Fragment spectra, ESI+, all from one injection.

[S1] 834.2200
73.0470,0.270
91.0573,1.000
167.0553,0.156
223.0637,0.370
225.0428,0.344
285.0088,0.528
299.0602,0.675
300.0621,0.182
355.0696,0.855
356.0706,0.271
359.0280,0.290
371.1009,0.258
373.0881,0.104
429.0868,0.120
Reads as siloxane background ion. Estimated probability 0.95. tR 0.4 min.

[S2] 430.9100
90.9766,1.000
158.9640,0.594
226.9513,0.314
Reads as inorganic or metal-containing ion. Estimated probability 0.80. tR 0.4 min.

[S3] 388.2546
74.0971,0.205
89.0597,1.000 "C4H9O2+"
90.9773,0.194
91.0579,0.050
133.0860,0.621 "C6H13O3+"
158.9651,0.078
167.0570,0.152
177.1122,0.252 "C8H17O4+"
184.9796,0.404
223.0664,0.197
225.0456,0.204
252.9691,0.049
299.0647,0.189
371.2274,0.253 "C16H35O9+"
Composition C16H38NO9+; not identified further. Likely class: Organooxygen compounds. A better scan would help confirm this. Estimated probability 0.96. tR 0.4 min.

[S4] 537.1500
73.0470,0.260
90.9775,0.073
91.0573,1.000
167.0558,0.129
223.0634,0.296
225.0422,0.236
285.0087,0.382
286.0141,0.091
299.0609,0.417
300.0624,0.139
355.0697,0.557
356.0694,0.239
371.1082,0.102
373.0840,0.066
Reads as siloxane background ion. Estimated probability 0.95. tR 0.4 min.

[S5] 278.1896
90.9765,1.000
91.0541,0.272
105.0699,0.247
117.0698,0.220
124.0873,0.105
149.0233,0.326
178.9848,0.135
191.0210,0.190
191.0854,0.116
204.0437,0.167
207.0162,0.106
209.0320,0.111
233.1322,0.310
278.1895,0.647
Composition C20H24N+; not identified further. A better scan would help confirm this. Some main peaks are unassigned, so the spectrum may be mixed. tR 0.3 min.

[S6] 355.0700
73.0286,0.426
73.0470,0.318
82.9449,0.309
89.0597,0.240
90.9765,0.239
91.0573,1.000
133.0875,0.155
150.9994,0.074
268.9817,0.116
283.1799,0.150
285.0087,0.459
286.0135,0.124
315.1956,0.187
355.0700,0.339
No formula scored well. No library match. tR 0.4 min.

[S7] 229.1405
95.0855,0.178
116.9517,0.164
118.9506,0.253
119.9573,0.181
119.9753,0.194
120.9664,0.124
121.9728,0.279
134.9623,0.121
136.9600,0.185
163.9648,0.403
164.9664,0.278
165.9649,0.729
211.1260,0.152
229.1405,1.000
No formula scored well. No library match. tR 0.4 min.

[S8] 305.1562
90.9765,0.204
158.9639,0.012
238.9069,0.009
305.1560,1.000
Composition C12H26NaO7+; not identified further. Another ion of the same compound would help confirm this. tR 0.3 min.

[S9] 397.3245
69.0455,0.065 "C3H5N2+"
80.9487,0.053
90.9766,0.125
135.0030,0.138
379.3137,1.000 "C18H40N6NaO+"
380.3167,0.329
381.3181,0.046
397.3244,0.533 "precursor"
[2M+Na]+ of C9H21N3O; a weak lead is N1-Acetylspermidine, CC(=O)NCCCNCCCCN or something close to it. Another ion of the same compound would help confirm this. Estimated probability 0.57. tR 0.3 min.

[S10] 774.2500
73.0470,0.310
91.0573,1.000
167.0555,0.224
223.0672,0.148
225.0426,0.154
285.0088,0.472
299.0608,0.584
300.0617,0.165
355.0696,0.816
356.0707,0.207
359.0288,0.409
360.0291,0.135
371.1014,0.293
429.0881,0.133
Reads as siloxane background ion. Estimated probability 0.95. tR 0.4 min.

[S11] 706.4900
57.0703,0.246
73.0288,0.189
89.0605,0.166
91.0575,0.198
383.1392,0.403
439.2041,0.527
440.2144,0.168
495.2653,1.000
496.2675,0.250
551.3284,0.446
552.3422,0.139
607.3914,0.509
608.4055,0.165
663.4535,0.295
No formula scored well. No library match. tR 0.4 min.

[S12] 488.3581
57.0703,0.518 "C4H9+"
89.0596,1.000
90.9767,0.189
121.0647,0.584 "C8H9O+"
133.0859,0.745
147.0821,0.146 "C10H11O+"
165.0908,0.478 "C10H13O2+"
177.1121,0.231
209.1200,0.134
233.1896,0.244 "C16H25O+"
277.2159,0.276
359.2061,0.673 "C18H31O7+"
360.2161,0.123
471.3304,0.365 "C26H47O7+"
[M+NH4]+ of C26H46O7; a weak lead is CC(C)(C)CC(C)(C)c1ccc(OCCOCCOCCOCCOCCOCCO)cc1 or something close to it. Likely class: Benzene and substituted derivatives. Estimated probability 0.52. tR 0.4 min.
Possible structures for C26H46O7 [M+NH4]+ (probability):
  CC(C)(C)CC(C)(C)c1ccc(OCCOCCOCCOCCOCCOCCO)cc1 45%
  something else 55%

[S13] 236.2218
55.0547,0.255 "C4H7+"
57.0703,0.320 "C4H9+ (*CCCC)"
73.0656,0.041 "C4H9O+ (*OCCCC)"
83.0856,0.143 "C6H11+"
89.0597,1.000
90.0638,0.056
101.0960,0.415 "C6H13O+ (*CCOCCCC)"
107.0702,0.268 "C4H11O3+"
118.0651,0.136
145.1224,0.358
146.1275,0.053
163.1326,0.253 "C8H19O3+ (*OCCOCCOCCCC)"
219.1953,0.391 "C12H27O3+"
220.1985,0.080
[M+NH4]+ of C12H26O3, probably 1-[2-(2-butoxyethoxy)ethoxy]butane, CCCCOCCOCCOCCCC. Likely class: Organooxygen compounds. Estimated probability 0.75. tR 0.4 min.
Possible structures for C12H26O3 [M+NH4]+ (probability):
  1-[2-(2-butoxyethoxy)ethoxy]butane, CCCCOCCOCCOCCCC 75%
  something else 25%

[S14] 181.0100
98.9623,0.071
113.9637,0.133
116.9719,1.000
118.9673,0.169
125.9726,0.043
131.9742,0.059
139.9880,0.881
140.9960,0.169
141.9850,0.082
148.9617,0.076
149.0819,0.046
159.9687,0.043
Reads as inorganic or metal-containing ion. Estimated probability 0.80. tR 0.4 min.

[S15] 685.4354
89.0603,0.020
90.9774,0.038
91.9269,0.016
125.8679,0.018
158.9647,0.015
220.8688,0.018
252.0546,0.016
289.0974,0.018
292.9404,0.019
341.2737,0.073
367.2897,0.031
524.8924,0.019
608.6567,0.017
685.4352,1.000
Composition C42H63NaO4P+; not identified further. Another ion of the same compound would help confirm this. tR 0.4 min.

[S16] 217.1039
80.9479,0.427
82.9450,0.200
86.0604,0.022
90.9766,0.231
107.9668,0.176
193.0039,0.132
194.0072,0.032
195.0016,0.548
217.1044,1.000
Tentative composition C8H18NaO5+. Possibly formed in the source. Some main peaks are unassigned, so the spectrum may be mixed. tR 0.3 min.

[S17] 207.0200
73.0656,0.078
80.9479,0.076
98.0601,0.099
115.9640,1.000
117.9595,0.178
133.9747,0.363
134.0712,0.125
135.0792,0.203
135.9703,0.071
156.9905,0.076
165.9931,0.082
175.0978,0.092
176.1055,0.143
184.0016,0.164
Reads as inorganic or metal-containing ion. A better scan would help confirm this. Estimated probability 0.67. tR 0.3 min.

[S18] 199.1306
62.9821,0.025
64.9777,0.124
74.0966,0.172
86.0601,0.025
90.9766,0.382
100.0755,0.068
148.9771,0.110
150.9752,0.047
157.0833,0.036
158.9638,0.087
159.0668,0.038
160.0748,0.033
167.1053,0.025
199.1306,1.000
No formula scored well. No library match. tR 0.3 min.

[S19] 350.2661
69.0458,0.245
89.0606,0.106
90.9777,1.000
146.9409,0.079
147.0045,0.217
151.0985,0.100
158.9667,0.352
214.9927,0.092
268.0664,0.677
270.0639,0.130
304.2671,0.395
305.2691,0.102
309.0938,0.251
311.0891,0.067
No formula scored well. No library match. tR 0.3 min.

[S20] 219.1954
55.0550,0.182 "C4H7+"
57.0703,0.401 "C4H9+"
58.0657,0.051
81.0706,0.045 "C6H9+"
82.9457,0.291
83.0857,0.117 "C6H11+"
85.9365,0.043
89.0597,1.000
90.9776,0.185
101.0961,0.274 "C6H13O+"
107.0713,0.176 "C4H11O3+"
145.1239,0.075 "C8H17O2+"
150.9990,0.072
179.1082,0.043
[M+H]+ of C12H26O3; a weak lead is 1-[2-(2-butoxyethoxy)ethoxy]butane, CCCCOCCOCCOCCCC or something close to it. Likely class: Organooxygen compounds. Estimated probability 0.51. tR 0.4 min.
Possible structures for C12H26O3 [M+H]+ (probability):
  1-[2-(2-butoxyethoxy)ethoxy]butane, CCCCOCCOCCOCCCC 48%
  something else 52%

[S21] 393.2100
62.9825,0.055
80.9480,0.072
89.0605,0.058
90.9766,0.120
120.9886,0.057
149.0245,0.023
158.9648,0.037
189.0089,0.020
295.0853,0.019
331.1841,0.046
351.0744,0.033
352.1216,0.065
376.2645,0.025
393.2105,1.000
Composition C16H34NaO9+; not identified further. Another ion of the same compound would help confirm this. tR 0.3 min.

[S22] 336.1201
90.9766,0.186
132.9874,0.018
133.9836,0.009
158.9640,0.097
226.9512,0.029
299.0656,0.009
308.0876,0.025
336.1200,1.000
Composition C18H19NNaO4+; not identified further. Another ion of the same compound would help confirm this. tR 0.4 min.

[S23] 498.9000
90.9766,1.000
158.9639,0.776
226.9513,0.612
Probably not a sample metabolite as such: salt cluster ion, C7H3O10F6Na6+. Estimated probability 0.96. tR 0.4 min.

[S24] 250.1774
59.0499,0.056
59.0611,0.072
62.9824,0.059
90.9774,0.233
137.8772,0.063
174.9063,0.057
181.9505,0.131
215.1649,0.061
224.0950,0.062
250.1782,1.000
Tentative composition C15H24NO2+. A better scan would help confirm this. tR 0.3 min.

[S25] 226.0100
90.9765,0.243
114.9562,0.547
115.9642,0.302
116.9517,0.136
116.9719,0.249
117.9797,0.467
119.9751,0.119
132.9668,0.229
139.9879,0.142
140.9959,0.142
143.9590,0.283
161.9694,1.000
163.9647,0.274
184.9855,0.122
Reads as inorganic or metal-containing ion. Estimated probability 0.80. tR 0.3 min.

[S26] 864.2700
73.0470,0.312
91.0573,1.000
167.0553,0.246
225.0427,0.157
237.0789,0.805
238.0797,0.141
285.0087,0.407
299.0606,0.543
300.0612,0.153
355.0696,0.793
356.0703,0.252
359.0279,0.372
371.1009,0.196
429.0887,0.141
Reads as siloxane background ion. Estimated probability 0.95. tR 0.4 min.

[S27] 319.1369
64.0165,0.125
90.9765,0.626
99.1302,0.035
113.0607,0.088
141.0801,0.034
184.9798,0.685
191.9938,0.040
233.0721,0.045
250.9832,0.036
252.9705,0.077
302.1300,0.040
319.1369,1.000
Tentative composition C15H19N4O4+. A better scan would help confirm this. tR 0.4 min.

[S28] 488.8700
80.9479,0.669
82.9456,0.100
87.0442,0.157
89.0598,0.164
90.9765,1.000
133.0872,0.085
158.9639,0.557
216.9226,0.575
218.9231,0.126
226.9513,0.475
Reads as inorganic or metal-containing ion. Estimated probability 0.80. tR 0.3 min.

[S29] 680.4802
57.0703,0.172 "C4H9+ (*C(C)(C)C)"
327.0771,0.120
383.1407,0.294 "C22H24O4P+"
384.1440,0.077
439.2031,0.527 "C26H32O4P+"
440.2071,0.165
495.2661,1.000 "C30H40O4P+"
496.2693,0.356
551.3292,0.423 "C34H48O4P+"
552.3325,0.172
607.3909,0.409 "C38H56O4P+"
608.3935,0.194
663.4534,0.226 "C42H64O4P+"
664.4576,0.130
[M+NH4]+ of C42H63O4P, probably Tris(2,4-di-tert-butylphenyl)phosphate, CC(C)(C)c1ccc(OP(=O)(Oc2ccc(C(C)(C)C)cc2C(C)(C)C)Oc2ccc(C(C)(C)C)cc2C(C)(C)C)c(C(C)(C)C)c1. Likely class: Organic phosphoric acids and derivatives. Estimated probability 0.86. tR 0.4 min.
Possible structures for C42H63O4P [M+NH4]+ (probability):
  Tris(2,4-di-tert-butylphenyl)phosphate, CC(C)(C)c1ccc(OP(=O)(Oc2ccc(C(C)(C)C)cc2C(C)(C)C)Oc2ccc(C(C)(C)C)cc2C(C)(C)C)c(C(C)(C)C)c1 86%
  something else 14%

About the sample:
MS platform: Q Exactive
Study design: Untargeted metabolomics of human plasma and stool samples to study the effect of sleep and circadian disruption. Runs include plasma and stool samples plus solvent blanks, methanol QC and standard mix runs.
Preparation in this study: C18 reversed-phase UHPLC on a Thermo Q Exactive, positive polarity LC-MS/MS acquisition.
Run type: pooled QC
Method: C18 RP-UHPLC, positive mode, Q Exactive
Project: ONR HumanStudy
